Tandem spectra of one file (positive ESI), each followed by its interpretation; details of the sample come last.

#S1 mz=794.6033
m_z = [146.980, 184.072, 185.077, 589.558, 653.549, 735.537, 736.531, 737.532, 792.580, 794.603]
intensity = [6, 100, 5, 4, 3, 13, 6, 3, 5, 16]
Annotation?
C46H85NO7P+; most likely C46H84NO7P as [M+H]+. No structure assigned. Likely class: Glycerophospholipids. This scan alone may not settle the call. Eluted at 710 s.

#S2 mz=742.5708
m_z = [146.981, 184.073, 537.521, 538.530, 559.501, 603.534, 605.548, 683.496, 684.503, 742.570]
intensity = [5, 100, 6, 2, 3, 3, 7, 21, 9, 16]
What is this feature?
Probably PC O-34:3, C42H80NO7P, as [M+H]+. Eluted at 717 s.
Assigned peaks: 742.570: C42H81NO7P+ (precursor) | 683.496: C39H72O7P+ loss of C3H9N | 605.548: C39H73O4+ loss of C3H8NO3P | 537.521: C35H69O3+

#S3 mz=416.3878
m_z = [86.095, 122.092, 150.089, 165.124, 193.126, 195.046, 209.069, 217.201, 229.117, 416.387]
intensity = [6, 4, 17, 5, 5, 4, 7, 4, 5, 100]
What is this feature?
Tentative composition C28H50NO+. This scan alone may not settle the call. Eluted at 710 s.

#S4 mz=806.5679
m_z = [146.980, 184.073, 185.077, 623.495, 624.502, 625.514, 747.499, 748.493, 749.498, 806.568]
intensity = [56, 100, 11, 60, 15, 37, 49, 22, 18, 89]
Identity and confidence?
C46H81NO8P+; most likely C46H80NO8P as [M+H]+. No structure assigned. Likely class: Glycerophospholipids. Eluted at 698 s.
Assigned peaks: 806.568: C46H81NO8P+ (precursor) | 749.498: C42H72NO8P+• | 623.495: C34H72O7P+ loss of C12H9NO

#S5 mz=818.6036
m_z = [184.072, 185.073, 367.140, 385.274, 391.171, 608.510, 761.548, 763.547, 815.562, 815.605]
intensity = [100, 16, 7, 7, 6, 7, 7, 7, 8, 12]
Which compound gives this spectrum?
Probably PC O-40:7, C48H84NO7P, as [M+H]+. Eluted at 717 s.

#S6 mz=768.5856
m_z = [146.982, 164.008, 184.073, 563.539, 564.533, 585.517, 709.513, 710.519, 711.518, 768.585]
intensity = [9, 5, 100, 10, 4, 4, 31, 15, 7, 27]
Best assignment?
Tentative composition C42H84NNaO7P+. This scan alone may not settle the call. Eluted at 714 s.
Assigned peaks: 768.585: C42H84NNaO7P+ (precursor) | 709.513: C39H75NaO7P+ loss of C3H9N | 164.008: C2H8NNaO4P+ | 146.982: C2H5NaO4P+

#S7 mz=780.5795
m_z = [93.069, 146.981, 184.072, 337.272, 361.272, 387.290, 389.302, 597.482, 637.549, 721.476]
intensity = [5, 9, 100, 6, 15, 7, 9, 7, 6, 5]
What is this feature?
Tentative composition C45H81NO7P+. Eluted at 709 s.

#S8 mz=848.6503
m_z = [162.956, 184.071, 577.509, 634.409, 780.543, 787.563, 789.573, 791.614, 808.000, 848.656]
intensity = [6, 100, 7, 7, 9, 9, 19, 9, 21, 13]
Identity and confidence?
Probably PC O-42:6, C50H90NO7P, as [M+H]+. Eluted at 697 s.
Assigned peaks: 848.656: C50H91NO7P+ (precursor) | 789.573: C47H82O7P+ loss of C3H9N

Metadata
Sample origin: Homo sapiens
Acquired on: maXis
Study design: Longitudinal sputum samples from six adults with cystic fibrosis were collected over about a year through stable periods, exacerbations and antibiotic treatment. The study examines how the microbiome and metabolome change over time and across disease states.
Sample metadata: method: Bruker maXis Impact II, C18 reversed-phase LC-MS/MS; clinical group: cystic fibrosis; extract: ethyl acetate and methanol; material: sputum
Data set: Longitudinal CF Sputum Samples
